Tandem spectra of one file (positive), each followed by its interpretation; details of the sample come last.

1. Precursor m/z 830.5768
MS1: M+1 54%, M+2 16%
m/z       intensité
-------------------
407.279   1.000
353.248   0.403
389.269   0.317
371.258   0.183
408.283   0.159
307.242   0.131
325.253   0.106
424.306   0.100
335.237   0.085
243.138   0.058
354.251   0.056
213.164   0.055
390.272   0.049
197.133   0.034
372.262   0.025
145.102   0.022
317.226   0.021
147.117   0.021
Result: [2M+NH4]+ of C24H38O5; best candidate, uncertain: 3-alpha-7-beta-12-keto, CC(CCC(=O)O)C1CCC2C3C(O)CC4CC(O)CCC4(C)C3CC(=O)C12C. This ion alone may not settle the call. (p = 0.51). RT 10.6 min. Collision energy 30.
Peak assignments: 424.306: C24H42NO5+; 407.279: C24H39O5+; 389.269: C24H37O4+; 371.258: C24H35O3+; 353.248: C24H33O2+; 335.237: C24H31O+; 325.253: C23H33O+; 307.242: C23H31+; 243.138: C16H19O2+; 213.164: C16H21+

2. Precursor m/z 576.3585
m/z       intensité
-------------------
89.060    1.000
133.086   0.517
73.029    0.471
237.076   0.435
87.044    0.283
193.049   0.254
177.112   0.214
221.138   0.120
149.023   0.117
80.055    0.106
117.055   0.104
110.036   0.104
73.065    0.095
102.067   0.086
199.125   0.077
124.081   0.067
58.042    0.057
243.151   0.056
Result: Tentative composition C25H54NO13+. The call may need more than this one scan. (p = 0.70) The spectrum may be mixed. RT 10.6 min. Collision energy 30.
Peak assignments: 237.076: C12H13O5+; 221.138: C10H21O5+; 193.049: C10H9O4+; 177.112: C8H17O4+; 149.023: C8H5O3+; 117.055: C5H9O3+; 110.036: C6H6O2+•; 89.060: C4H9O2+; 87.044: C4H7O2+; 73.065: C4H9O+; 73.029: C3H5O2+

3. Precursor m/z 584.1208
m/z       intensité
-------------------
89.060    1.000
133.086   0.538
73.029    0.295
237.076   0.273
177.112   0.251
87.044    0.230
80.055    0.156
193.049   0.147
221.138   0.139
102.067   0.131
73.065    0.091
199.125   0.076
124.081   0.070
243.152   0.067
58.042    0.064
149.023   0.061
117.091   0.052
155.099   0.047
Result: Reads as multiply charged ion. This ion alone may not settle the call. (p = 0.90) The spectrum may be mixed. RT 10.6 min. Collision energy 30.

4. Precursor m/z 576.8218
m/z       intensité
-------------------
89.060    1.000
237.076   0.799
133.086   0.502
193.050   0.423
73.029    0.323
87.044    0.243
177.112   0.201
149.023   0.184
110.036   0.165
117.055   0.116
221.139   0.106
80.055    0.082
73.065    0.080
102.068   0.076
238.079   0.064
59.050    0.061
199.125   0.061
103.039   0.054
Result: Low-mass fragments fit 117.055 C5H9O3+, 103.039 C4H7O3+, 89.060 C4H9O2+, 87.044 C4H7O2+, 73.065 C4H9O+, 73.029 C3H5O2+, 59.050 C3H7O+. No formula scored well. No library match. The spectrum may be mixed. RT 10.6 min. Collision energy 30.

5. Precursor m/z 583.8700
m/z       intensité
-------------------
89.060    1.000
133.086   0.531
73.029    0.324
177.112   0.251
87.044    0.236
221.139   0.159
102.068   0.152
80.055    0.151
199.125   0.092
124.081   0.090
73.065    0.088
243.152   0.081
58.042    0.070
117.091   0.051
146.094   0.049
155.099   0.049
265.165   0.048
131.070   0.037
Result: Reads as multiply charged ion. This ion alone may not settle the call. (p = 0.90) The spectrum may be mixed. RT 10.6 min. Collision energy 30.

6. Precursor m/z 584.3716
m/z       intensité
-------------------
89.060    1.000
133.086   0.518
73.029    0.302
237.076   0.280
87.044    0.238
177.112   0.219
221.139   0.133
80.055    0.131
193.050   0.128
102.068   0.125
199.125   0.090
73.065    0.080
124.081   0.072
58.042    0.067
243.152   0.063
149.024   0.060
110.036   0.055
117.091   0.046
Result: Tentative formulas, best first: C31H55NO7P+ 0.51. If right, neutral C31H54NO7P, [M+H]+. If C31H55NO7P+: peaks explained: 193.050 C10H9O4+, 149.024 C8H5O3+, 117.091 C6H13O2+, 87.044 C4H7O2+, 73.065 C4H9O+, 73.029 C3H5O2+. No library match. The spectrum may be mixed. RT 10.6 min. Collision energy 30.

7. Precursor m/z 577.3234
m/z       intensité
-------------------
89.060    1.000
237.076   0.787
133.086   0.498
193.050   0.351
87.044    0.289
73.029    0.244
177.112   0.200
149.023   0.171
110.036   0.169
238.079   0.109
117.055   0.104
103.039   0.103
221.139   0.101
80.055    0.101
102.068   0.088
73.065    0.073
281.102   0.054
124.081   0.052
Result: Low-mass fragments fit 117.055 C5H9O3+, 103.039 C4H7O3+, 89.060 C4H9O2+, 87.044 C4H7O2+, 73.065 C4H9O+, 73.029 C3H5O2+. Tentative formulas, best first: C29H45N4O8+ 0.19. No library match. The spectrum may be mixed. RT 10.6 min. Collision energy 30.

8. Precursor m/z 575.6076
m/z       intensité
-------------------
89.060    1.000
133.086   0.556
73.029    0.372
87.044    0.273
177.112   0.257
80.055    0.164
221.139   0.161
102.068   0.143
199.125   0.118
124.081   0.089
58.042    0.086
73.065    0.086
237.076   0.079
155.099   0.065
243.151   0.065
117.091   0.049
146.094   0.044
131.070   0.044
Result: Low-mass fragments fit 89.060 C4H9O2+, 87.044 C4H7O2+, 73.065 C4H9O+, 73.029 C3H5O2+. No formula scored well. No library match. The spectrum may be mixed. RT 10.6 min. Collision energy 30.

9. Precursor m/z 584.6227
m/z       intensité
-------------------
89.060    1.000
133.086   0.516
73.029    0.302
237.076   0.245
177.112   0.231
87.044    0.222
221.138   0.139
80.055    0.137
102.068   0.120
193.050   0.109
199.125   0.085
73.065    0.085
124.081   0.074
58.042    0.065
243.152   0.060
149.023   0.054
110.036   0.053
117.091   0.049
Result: Low-mass fragments fit 89.060 C4H9O2+, 87.044 C4H7O2+, 73.065 C4H9O+, 73.029 C3H5O2+. No formula scored well. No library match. The spectrum may be mixed. RT 10.6 min. Collision energy 30.

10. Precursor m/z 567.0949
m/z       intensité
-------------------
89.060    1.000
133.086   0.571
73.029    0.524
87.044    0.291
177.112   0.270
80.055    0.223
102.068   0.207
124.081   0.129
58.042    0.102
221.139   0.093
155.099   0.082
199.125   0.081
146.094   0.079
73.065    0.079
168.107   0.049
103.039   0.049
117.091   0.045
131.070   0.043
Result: Low-mass fragments fit 89.060 C4H9O2+, 87.044 C4H7O2+, 73.065 C4H9O+, 73.029 C3H5O2+. No formula scored well. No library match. The spectrum may be mixed. RT 10.6 min. Collision energy 30.

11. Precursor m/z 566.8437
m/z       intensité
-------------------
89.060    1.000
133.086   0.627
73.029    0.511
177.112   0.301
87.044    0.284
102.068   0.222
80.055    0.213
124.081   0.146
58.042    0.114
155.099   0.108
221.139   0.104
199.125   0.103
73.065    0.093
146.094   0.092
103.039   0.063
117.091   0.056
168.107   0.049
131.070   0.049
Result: Low-mass fragments fit 117.091 C6H13O2+, 103.039 C4H7O3+, 89.060 C4H9O2+, 87.044 C4H7O2+, 73.065 C4H9O+, 73.029 C3H5O2+. No formula scored well. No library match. The spectrum may be mixed. RT 10.6 min. Collision energy 30.

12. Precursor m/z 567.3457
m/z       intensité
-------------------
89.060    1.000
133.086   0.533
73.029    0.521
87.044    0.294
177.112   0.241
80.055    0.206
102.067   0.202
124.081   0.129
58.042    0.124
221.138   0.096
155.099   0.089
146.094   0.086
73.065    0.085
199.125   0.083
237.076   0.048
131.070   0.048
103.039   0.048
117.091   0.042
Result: Low-mass fragments fit 89.060 C4H9O2+, 87.044 C4H7O2+, 73.065 C4H9O+, 73.029 C3H5O2+. No formula scored well. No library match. The spectrum may be mixed. RT 10.6 min. Collision energy 30.

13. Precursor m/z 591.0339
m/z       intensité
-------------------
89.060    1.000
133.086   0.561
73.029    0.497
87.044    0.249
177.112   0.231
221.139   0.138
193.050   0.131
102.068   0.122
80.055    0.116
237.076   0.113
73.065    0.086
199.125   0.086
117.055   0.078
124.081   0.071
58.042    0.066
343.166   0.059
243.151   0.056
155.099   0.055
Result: Low-mass fragments fit 117.055 C5H9O3+, 89.060 C4H9O2+, 87.044 C4H7O2+, 73.065 C4H9O+, 73.029 C3H5O2+. No formula scored well. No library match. The spectrum may be mixed. RT 10.7 min. Collision energy 30.

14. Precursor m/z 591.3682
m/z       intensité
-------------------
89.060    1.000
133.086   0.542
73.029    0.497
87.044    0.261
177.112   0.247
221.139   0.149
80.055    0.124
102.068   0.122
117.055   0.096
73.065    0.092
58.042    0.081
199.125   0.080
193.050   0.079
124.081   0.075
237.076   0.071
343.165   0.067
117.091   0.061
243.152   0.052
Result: Low-mass fragments fit 117.091 C6H13O2+, 117.055 C5H9O3+, 89.060 C4H9O2+, 87.044 C4H7O2+, 73.065 C4H9O+, 73.029 C3H5O2+. No formula scored well. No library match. The spectrum may be mixed. RT 10.7 min. Collision energy 30.

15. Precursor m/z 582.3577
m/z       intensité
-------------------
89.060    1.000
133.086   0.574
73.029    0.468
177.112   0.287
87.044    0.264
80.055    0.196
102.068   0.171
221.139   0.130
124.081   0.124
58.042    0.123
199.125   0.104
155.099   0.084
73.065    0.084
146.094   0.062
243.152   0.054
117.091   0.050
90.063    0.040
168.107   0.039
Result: Low-mass fragments fit 117.091 C6H13O2+, 89.060 C4H9O2+, 87.044 C4H7O2+, 73.065 C4H9O+, 73.029 C3H5O2+. No formula scored well. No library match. The spectrum may be mixed. RT 10.7 min. Collision energy 30.

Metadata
Acquired on: Thermo Scientific Q Exactive Plus
MassIVE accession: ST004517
